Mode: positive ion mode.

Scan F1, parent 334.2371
325.1490   1000;
126.0913   673 [C7H12NO+];
124.0755   457 [C7H10NO+];
83.0854   447 [C6H11+];
125.0832   388;
55.0546   328 [C4H7+];
316.1435   281;
81.0701   111 [C6H9+];
93.0698   100 [C7H9+];
110.0596   89 [C6H8NO+]
ID: Composition C20H32NO3+; not identified further. A better scan would help confirm this. Estimated probability 0.91. Eluted at 3.9 min.

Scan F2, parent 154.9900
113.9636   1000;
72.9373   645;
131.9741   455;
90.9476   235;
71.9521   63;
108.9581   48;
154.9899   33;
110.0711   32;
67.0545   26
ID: Reads as inorganic or metal-containing ion. Estimated probability 0.80. Eluted at 3.9 min.

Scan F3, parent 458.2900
458.2893   1000 [C27H40NO5+ (precursor)];
72.0810   542 [C4H10N+];
91.0541   430 [C7H7+];
366.2269   222 [C20H32NO5+ (C7H8 lost)];
116.1068   84 [C6H14NO+];
228.0479   67;
325.0994   43;
70.0654   27 [C4H8N+];
299.0536   24;
130.0864   16
ID: Ion formula probably C27H40NO5+. Estimated probability 0.82. Eluted at 3.9 min.

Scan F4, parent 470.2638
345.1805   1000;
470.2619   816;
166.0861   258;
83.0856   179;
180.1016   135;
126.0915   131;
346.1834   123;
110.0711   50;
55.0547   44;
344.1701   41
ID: Low-mass fragments fit 126.0915 C7H12NO+, 110.0711 C5H8N3+, 83.0856 C6H11+. Candidate ion formulas, none certain: C26H36N3O5+, score 0.25. Eluted at 3.9 min.

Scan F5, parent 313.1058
253.0855   1000 [C16H13O3+ (C2H4O2 lost)];
313.1062   756 [C18H17O5+ (precursor)];
211.0752   167 [C14H11O2+];
254.0891   63;
225.0911   30;
295.0960   24
ID: Ion formula probably C18H17O5+. Estimated probability 0.63. Eluted at 3.9 min.
Ranked candidates for C18H16O5 [M+H]+: Combretastatin D-1, O=C1CCc2ccc(O)c(c2)Oc2ccc(cc2)C2OC2CO1: 26%; O=C1CCc2ccc(O)c(c2)Oc2cccc(c2)C2OC2CO1: 4%; something else: 70%

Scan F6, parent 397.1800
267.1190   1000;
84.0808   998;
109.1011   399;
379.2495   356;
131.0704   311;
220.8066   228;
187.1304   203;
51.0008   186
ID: Low-mass fragments fit 131.0704 C6H11O3+, 109.1011 C8H13+, 84.0808 C5H10N+. Often a marker: 84.0808 (lysine or pipecolate immonium); isomers are possible. Eluted at 3.9 min.

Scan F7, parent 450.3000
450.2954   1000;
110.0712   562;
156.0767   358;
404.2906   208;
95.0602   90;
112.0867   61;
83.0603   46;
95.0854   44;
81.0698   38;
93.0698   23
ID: Low-mass fragments fit 156.0767 C6H10N3O2+, 112.0867 C5H10N3+, 110.0712 C5H8N3+, 95.0854 C7H11+, 95.0602 C5H7N2+, 83.0603 C4H7N2+, 81.0698 C6H9+. Often a marker: 110.0712 (histidine immonium); isomers are possible. Eluted at 3.9 min.

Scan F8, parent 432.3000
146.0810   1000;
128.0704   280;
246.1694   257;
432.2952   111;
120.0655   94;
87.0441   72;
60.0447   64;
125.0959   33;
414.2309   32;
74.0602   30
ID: Low-mass fragments fit 146.0810 C6H12NO3+, 128.0704 C6H10NO2+, 120.0655 C4H10NO3+, 87.0441 C4H7O2+, 60.0447 C2H6NO+. Eluted at 3.9 min.

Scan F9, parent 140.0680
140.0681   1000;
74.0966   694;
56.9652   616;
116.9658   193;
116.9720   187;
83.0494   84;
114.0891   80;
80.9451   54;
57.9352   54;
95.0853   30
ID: Ion formula probably C5H11NNaO2+. This spectrum alone may not be enough to confirm it. Much of the strong signal is not assigned to this ion. Eluted at 4.0 min.

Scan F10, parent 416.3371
416.3366   1000 [C23H46NO5+ (precursor)];
102.0913   299 [C5H12NO+];
60.0811   46 [C3H10N+];
104.1069   46 [C5H14NO+];
71.0858   44 [C5H11+];
86.0600   40 [C4H8NO+];
97.1012   23 [C7H13+];
83.0856   19 [C6H11+];
99.0806   17 [C6H11O+];
107.0856   17 [C8H11+]
ID: Ion formula probably C23H46NO5+. Estimated probability 0.85. Eluted at 4.0 min.

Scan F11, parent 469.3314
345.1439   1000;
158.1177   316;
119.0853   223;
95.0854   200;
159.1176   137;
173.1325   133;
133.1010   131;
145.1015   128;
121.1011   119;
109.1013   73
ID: Composition C30H45O4+; not identified further. Much of the strong signal is not assigned to this ion. Eluted at 4.0 min.

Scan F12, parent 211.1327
147.1166   1000 [C11H15+ (CH2O2 + H2O lost)];
81.0699   661 [C6H9+];
157.1008   481 [C12H13+ (3 H2O lost)];
105.0698   430 [C8H9+];
119.0855   403 [C9H11+ (C3H8O3 lost)];
123.1166   334 [C9H15+ (C3H4O3 lost)];
175.1114   324 [C12H15O+ (2 H2O lost)];
165.1274   298 [C11H17O+ (CH2O2 lost)];
121.1013   286 [C9H13+ (C3H6O3 lost)];
91.0543   276 [C7H7+]
ID: Tentatively the lipid FA 12:2;O2 (C12H20O4, [M+H-H2O]+). Estimated probability 0.50. Eluted at 4.0 min.

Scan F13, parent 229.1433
147.1168   1000 [C11H15+ (CH6O4 lost)];
229.1438   606 [C12H21O4+ (precursor)];
165.1274   354 [C11H17O+ (CH2O2 + H2O lost)];
81.0704   244 [C6H9+];
175.1117   222 [C12H15O+ (3 H2O lost)];
123.1173   205 [C9H15+];
119.0855   187 [C9H11+];
157.1017   121 [C12H13+ (H8O4 lost)];
105.0702   111 [C8H9+];
133.1015   84 [C10H13+ (C2H8O4 lost)]
ID: Probably FA 12:2;O2, C12H20O4, as [M+H]+. Estimated probability 0.75. Eluted at 4.0 min.

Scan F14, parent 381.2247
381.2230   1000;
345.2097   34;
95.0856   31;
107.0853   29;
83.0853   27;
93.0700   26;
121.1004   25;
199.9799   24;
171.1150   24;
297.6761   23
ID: Ion formula probably C19H34NaO6+. Another ion of the same compound would help confirm this. Eluted at 4.1 min.

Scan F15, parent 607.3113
180.1018   1000 [C10H14NO2+];
303.1696   371 [C17H23N2O3+];
124.0756   101 [C7H10NO+];
181.1053   45;
304.1735   32;
315.1324   26;
482.2267   25;
301.1534   24;
164.0702   23;
182.0808   23
ID: Ion formula probably C33H43N4O7+. Estimated probability 0.89. Eluted at 4.1 min.

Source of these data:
Source: Mus musculus
Mass spectrometer: Q Exactive
Preparation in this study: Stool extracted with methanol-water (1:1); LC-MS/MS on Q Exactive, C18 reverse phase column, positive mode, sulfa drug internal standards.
This injection: latitude and longitude as deposited: 42.06 N, 87.67 W; strain: C57BL/6N; time: surgery; material: stool; extract: methanol-water (1:1); sleep: sleep deprivation; method: C18 reverse phase, positive mode, Q Exactive; treatment: MV
Study: ONR Primary - Stool
